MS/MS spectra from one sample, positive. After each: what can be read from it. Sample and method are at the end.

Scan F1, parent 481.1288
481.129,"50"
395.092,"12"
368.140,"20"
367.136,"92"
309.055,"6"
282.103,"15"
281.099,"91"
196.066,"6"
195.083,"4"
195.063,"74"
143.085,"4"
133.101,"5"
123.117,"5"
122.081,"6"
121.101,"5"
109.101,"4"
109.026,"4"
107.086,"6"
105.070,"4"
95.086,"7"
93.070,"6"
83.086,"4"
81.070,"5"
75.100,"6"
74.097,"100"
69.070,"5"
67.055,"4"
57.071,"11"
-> Fragments with one fitting formula: 122.081 C4H12NO3+, 107.086 C8H11+, 95.086 C7H11+, 93.070 C7H9+. Observed at 461 s.

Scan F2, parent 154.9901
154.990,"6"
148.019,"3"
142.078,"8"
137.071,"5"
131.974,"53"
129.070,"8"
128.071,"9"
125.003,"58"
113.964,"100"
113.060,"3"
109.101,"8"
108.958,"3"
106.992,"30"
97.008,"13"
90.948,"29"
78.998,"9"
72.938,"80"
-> Likely iron adduct ion: FeC4H7N2O+. (p = 0.90). Observed at 460 s.

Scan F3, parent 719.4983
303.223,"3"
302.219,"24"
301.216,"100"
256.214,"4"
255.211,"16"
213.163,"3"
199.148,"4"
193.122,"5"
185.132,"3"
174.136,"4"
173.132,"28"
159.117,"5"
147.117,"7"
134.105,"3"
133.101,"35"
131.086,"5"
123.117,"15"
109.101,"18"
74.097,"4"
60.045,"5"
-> Fragments with one fitting formula: 123.117 C9H15+, 109.101 C8H13+. Candidate ion formulas, none certain: C44H67N2O6+ (score 0.21, explains 83%). Observed at 460 s.

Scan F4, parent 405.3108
302.219,"6"
301.216,"24" "C20H29O2+"
255.210,"4" "C19H27+"
173.132,"8"
147.117,"3"
133.101,"10"
123.117,"4" "C9H15+"
109.101,"5" "C8H13+"
74.097,"100" "C4H12N+"
57.071,"9" "C4H9+"
-> Tentative composition C24H41N2O3+. (p = 0.77). Observed at 459 s.

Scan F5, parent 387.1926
332.133,"10"
331.130,"59" "C17H19N2O5+ (C4H8 lost)"
328.198,"13"
313.178,"7"
275.068,"12"
267.173,"11"
231.077,"9" "C12H11N2O3+"
219.231,"9"
189.127,"8" "C13H17O+"
177.054,"48" "C10H9O3+"
175.015,"71"
159.116,"6"
147.116,"6"
135.116,"9"
135.080,"6" "C9H11O+"
133.101,"7"
121.101,"10"
119.085,"6" "C9H11+"
109.101,"8" "C8H13+"
107.085,"11" "C8H11+"
101.060,"8" "C5H9O2+"
95.086,"7" "C7H11+"
93.070,"7" "C7H9+"
83.050,"22" "C5H7O+"
74.097,"100" "C4H12N+"
71.050,"15" "C4H7O+"
57.071,"23" "C4H9+"
55.055,"8" "C4H7+"
-> Tentative composition C21H27N2O5+. A better scan would help confirm this. (p = 0.75). Observed at 459 s.

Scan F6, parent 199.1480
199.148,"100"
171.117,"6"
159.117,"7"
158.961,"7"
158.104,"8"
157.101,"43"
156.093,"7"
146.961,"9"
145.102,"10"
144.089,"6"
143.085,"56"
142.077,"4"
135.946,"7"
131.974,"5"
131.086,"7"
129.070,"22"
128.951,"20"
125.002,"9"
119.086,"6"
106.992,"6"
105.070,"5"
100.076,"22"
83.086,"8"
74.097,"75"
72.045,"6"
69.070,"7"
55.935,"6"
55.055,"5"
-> Tentative composition C15H19+. Observed at 460 s.

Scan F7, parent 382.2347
382.235,"100" "precursor"
329.176,"3"
303.194,"2" "C17H28NaO3+ (C5H5N lost)"
302.183,"2"
301.180,"5" "C19H25O3+ (C3H8NNa lost)"
283.169,"2" "C19H23O2+ (C3H10NNaO lost)"
258.194,"2"
257.190,"10" "C18H25O+"
255.174,"5" "C18H23O+"
171.116,"2"
159.117,"2"
153.092,"2"
147.081,"2"
145.102,"2"
137.096,"5" "C9H13O+"
135.081,"2" "C9H11O+"
133.101,"2"
121.102,"3"
119.085,"2" "C9H11+"
109.102,"5" "C8H13+"
107.086,"4" "C8H11+"
95.086,"4" "C7H11+"
82.027,"2"
81.070,"3" "C6H9+"
75.100,"2"
74.097,"48" "C4H12N+"
67.055,"2" "C5H7+"
57.070,"4" "C4H9+"
-> Ion C22H33NNaO3+, likely [M+Na]+ of C22H33NO3; structure open. (p = 0.82). Observed at 459 s.
Structure candidates for C22H33NO3 [M+Na]+, most likely first: CC(=O)NC1CCC2(C)C(=CCC3C2CCC2(C)C(C(=O)O)CCC32)C1 (0.16); CC1(C(=O)O)CCCC2(C)C3CC4C#CC3(CCC12)CC4C[N+](C)(C)[O-] (0.09); none of these (0.75)

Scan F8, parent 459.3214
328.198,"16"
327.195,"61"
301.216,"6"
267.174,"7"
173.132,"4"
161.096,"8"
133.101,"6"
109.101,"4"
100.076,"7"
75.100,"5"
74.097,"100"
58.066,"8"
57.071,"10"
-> Fragments with one fitting formula: 161.096 C11H13O+, 100.076 C5H10NO+. Observed at 458 s.

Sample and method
Source given for the study: environmental samples
Mass spectrometer: Q Exactive HF
Study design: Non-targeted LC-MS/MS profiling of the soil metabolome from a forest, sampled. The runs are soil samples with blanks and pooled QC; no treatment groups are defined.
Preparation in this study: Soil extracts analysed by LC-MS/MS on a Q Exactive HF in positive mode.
Method: positive mode LC-MS/MS, Q Exactive HF
Material: forest soil
Setting: forest
Data set: Tuebingen Forest Soil Meta-Metabolome
